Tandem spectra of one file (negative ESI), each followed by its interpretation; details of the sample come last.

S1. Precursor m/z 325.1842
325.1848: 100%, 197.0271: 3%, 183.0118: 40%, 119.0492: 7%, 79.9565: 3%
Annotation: C18H29O3S-; most likely C18H30O3S as [M-H]-. No structure assigned. Class: Benzene and substituted derivatives. This scan alone may not settle the call. (p = 0.84). Retention time: 2.7 min.
Assigned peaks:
  325.1848 C18H29O3S- precursor
  183.0118 C8H7O3S-
Structure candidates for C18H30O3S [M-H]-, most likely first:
  0.22 4-dodecan-3-ylbenzenesulfonic acid, CCCCCCCCCC(CC)c1ccc(S(=O)(=O)O)cc1
  0.07 4-dodecan-4-ylbenzenesulfonic acid, CCCCCCCCC(CCC)c1ccc(S(=O)(=O)O)cc1
  0.71 something else

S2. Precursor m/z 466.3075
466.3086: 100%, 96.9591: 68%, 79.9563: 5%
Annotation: Composition C27H45O4S-; not identified further. What was isolated is the M+1 isotope of that ion. Retention time: 2.7 min.

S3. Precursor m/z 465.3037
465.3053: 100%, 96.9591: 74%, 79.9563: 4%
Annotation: Composition C27H45O4S-; not identified further. Retention time: 2.8 min.

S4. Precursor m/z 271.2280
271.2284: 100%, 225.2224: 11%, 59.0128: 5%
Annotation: Composition C16H31O3-; not identified further. Class: Fatty Acyls. (p = 1.00). Retention time: 2.8 min.
Assigned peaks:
  271.2284 C16H31O3- precursor
  225.2224 C15H29O- loss of CH2O2

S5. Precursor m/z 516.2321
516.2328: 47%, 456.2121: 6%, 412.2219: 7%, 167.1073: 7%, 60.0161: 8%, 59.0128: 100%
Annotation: Composition C28H35O9-; not identified further. What was isolated is the M+1 isotope of that ion. Retention time: 2.9 min.

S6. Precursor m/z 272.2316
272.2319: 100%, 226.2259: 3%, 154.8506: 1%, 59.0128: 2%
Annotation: Composition C16H31O3-; not identified further. What was isolated is the M+1 isotope of that ion. Retention time: 2.9 min.

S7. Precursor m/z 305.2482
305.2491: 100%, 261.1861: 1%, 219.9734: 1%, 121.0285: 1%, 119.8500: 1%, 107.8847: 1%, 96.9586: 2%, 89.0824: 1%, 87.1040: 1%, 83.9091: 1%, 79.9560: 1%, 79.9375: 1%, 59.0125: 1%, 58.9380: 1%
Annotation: Composition C20H33O2-; not identified further. This scan alone may not settle the call. Retention time: 3.0 min.

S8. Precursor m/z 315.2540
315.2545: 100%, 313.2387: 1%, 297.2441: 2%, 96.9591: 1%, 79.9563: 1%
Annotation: Composition C18H35O4-; not identified further. Retention time: 3.0 min.

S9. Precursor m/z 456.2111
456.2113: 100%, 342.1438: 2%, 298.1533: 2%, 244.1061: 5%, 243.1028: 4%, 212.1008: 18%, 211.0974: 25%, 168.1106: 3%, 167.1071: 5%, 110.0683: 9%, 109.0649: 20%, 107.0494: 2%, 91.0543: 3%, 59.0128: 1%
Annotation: Composition C26H31O7-; not identified further. What was isolated is the M+1 isotope of that ion. Retention time: 3.0 min.

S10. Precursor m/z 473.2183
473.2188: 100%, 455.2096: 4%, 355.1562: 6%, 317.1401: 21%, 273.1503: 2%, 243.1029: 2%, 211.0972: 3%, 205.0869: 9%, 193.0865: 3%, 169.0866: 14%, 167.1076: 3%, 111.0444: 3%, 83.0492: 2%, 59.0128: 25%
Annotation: Best ion formula, uncertain: C26H33O8-. (p = 0.62). Retention time: 3.1 min.
Assigned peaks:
  473.2188 C26H33O8- precursor
  455.2096 C26H31O7- loss of H2O
  355.1562 C21H23O5-
  317.1401 C18H21O5-
  273.1503 C17H21O3-
  243.1029 C15H15O3-
  211.0972 C11H15O4-
  205.0869 C12H13O3-
  193.0865 C11H13O3-
  169.0866 C9H13O3-
  167.1076 C10H15O2-
  111.0444 C6H7O2-

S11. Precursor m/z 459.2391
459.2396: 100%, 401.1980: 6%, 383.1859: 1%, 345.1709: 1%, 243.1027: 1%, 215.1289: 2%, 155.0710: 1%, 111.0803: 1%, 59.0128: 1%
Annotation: Composition C26H35O7-; not identified further. This scan alone may not settle the call. (p = 0.93). Retention time: 3.2 min.
Assigned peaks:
  459.2396 C26H35O7- precursor
  401.1980 C23H29O6- loss of C3H6O
  383.1859 C23H27O5- loss of C3H8O2
  345.1709 C20H25O5-
  243.1027 C15H15O3-
  215.1289 C11H19O4-
  155.0710 C8H11O3-

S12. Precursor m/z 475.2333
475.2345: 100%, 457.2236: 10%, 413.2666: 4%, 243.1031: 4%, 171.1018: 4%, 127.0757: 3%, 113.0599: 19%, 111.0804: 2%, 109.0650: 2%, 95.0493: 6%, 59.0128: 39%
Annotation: Precursor loses H2O to 457.2236. Candidate ion formulas, none certain: C20H36N4O7P- (score 0.31, explains 85%). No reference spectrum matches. Retention time: 3.3 min.

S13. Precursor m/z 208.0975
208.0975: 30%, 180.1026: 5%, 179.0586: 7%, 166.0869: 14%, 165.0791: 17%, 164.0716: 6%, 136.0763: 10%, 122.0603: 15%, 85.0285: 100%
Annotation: Best ion formula, uncertain: C11H14NO3-. Retention time: 3.3 min.

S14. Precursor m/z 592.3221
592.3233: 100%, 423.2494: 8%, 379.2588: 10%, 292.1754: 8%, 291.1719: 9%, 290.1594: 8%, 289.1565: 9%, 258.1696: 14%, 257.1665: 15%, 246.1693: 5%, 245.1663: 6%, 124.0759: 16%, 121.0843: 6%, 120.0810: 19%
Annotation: C33H43N4O6-; most likely C33H44N4O6 as [M-H]-. No structure assigned. Class: Tetrapyrroles and derivatives. What was isolated is the M+1 isotope of that ion. (p = 0.89). Retention time: 3.4 min.

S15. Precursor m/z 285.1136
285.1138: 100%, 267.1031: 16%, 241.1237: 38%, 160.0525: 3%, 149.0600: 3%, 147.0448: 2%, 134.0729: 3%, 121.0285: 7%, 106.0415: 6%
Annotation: Best ion formula, uncertain: C17H17O4-. The call may need more than this one scan. (p = 0.72). Retention time: 3.6 min.
Assigned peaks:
  285.1138 C17H17O4- precursor
  267.1031 C17H15O3- loss of H2O
  241.1237 C16H17O2- loss of CO2
  147.0448 C9H7O2-

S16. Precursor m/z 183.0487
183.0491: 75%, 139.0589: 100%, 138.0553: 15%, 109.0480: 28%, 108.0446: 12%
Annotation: Precursor loses CO2 to 139.0589, C2H2O3 to 109.0480. Candidate ion formulas, none certain: C9H11O2S- (score 0.26, explains 37%). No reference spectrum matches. Retention time: 3.6 min.

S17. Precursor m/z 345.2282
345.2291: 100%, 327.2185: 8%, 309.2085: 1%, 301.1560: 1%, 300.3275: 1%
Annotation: C18H33O6-; most likely C18H34O6 as [M-H]-. No structure assigned. Class: Fatty Acyls. (p = 0.89). Retention time: 3.8 min.
Assigned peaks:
  345.2291 C18H33O6- precursor
  327.2185 C18H31O5- loss of H2O
  309.2085 C18H29O4- loss of 2 H2O
Structure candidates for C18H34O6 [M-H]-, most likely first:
  0.42 Phloionic acid, O=C(O)CCCCCCCC(O)C(O)CCCCCCCC(=O)O
  0.07 CCCCCC(O)C(O)C1OC1C(O)CCCCCCCC(=O)O
  0.51 something else

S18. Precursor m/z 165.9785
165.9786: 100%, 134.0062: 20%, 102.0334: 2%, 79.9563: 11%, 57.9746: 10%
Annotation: Composition C7H4NS2-; not identified further. This scan alone may not settle the call. Retention time: 3.9 min.

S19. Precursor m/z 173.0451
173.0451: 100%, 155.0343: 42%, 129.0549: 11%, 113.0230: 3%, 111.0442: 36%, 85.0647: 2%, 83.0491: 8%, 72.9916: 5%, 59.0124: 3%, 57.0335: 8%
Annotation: Best ion formula, uncertain: C7H9O5-. The call may need more than this one scan. Retention time: 4.6 min.

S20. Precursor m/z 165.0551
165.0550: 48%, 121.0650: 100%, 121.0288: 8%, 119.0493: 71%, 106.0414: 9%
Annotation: Composition C9H9O3-; not identified further. This scan alone may not settle the call. Retention time: 5.3 min.

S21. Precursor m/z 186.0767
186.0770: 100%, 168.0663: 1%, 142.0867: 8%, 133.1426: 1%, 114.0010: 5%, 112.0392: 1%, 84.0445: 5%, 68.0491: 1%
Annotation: Precursor loses H2O to 168.0663, CO2 to 142.0867. No confident formula. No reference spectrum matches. Retention time: 5.8 min.

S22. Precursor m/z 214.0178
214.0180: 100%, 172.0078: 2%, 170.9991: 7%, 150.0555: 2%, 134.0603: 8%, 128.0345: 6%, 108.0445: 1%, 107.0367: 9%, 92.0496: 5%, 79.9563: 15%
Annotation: Composition C8H8NO4S-; not identified further. Retention time: 5.9 min.

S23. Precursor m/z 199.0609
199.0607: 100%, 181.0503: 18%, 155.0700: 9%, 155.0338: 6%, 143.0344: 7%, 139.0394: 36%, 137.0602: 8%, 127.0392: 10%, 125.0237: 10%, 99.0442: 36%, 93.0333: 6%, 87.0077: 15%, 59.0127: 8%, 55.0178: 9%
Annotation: Precursor loses H2O to 181.0503, CO2 to 155.0700, C2H4O2 to 139.0394. No confident formula. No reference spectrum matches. Retention time: 6.0 min.

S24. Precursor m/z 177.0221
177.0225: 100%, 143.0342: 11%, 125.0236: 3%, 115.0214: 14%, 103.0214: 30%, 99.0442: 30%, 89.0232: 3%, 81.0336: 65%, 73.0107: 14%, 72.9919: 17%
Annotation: Precursor loses H2S to 143.0342, C2H2O3 to 103.0214. No confident formula. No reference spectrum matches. Retention time: 6.3 min.

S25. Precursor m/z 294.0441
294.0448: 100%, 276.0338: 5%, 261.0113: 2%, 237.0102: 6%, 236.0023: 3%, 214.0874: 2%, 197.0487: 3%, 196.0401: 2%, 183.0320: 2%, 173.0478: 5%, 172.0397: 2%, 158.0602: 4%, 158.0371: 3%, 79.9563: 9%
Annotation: C13H12NO5S-; most likely C13H13NO5S as [M-H]-. No structure assigned. Class: Naphthalenes. (p = 0.99). Retention time: 6.3 min.
Assigned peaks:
  294.0448 C13H12NO5S- precursor
  276.0338 C13H10NO4S- loss of H2O
  261.0113 C12H7NO4S-•
  237.0102 C10H7NO4S-•
  236.0023 C10H6NO4S- loss of C3H6O
  214.0874 C13H12NO2- loss of SO3
  197.0487 C12H7NO2-•
  173.0478 C10H7NO2-•
  158.0371 C10H6O2-•

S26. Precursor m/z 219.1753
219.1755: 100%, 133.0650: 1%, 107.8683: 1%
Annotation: Composition C15H23O-; not identified further. This scan alone may not settle the call. Retention time: 7.2 min.

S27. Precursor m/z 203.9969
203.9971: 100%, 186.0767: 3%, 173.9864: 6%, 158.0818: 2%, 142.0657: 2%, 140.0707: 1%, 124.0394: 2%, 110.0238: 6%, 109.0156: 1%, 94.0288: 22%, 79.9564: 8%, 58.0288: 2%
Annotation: Precursor loses CH2O to 173.9864, SO3 to 124.0394. No confident formula. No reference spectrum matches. Retention time: 7.3 min.

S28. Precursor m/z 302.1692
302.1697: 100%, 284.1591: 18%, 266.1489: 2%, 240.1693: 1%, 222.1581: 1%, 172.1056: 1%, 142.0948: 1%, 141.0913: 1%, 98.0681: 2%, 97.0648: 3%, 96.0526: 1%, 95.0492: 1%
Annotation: Composition C15H25O6-; not identified further. What was isolated is the M+1 isotope of that ion. Retention time: 8.2 min.

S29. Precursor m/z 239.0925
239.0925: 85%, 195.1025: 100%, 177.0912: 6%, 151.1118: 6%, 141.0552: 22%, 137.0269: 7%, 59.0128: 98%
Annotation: Best ion formula, uncertain: C12H15O5-. The call may need more than this one scan. (p = 0.83). Retention time: 8.7 min.
Assigned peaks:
  239.0925 C12H15O5- precursor
  195.1025 C11H15O3- loss of CO2
  141.0552 C7H9O3- loss of C5H6O2
Structure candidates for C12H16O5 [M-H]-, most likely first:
  0.30 CMPF, CCCc1oc(CCC(=O)O)c(C(=O)O)c1C
  0.03 2-carboxyethyl-5-furanpentanoic acid, O=C(O)CCCCc1ccc(CCC(=O)O)o1
  0.03 5-(2-carboxyethyl)-3-methyl-4-propylfuran-2-carboxylic acid, CCCc1c(CCC(=O)O)oc(C(=O)O)c1C
  0.64 something else

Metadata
Species: Homo sapiens
Acquired on: Thermo Q Exactive HF hybrid Orbitrap
Preparation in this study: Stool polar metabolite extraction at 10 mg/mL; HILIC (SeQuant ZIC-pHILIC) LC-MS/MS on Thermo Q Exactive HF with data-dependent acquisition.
Material: feces
Clinical group: not peanut allergic (tolerant)
Run details: chromatography: HILIC; SeQuant ZIC-pHILIC (150 x 2.1 mm,5um); allergic infant: Tolerant 8 yrs
Title: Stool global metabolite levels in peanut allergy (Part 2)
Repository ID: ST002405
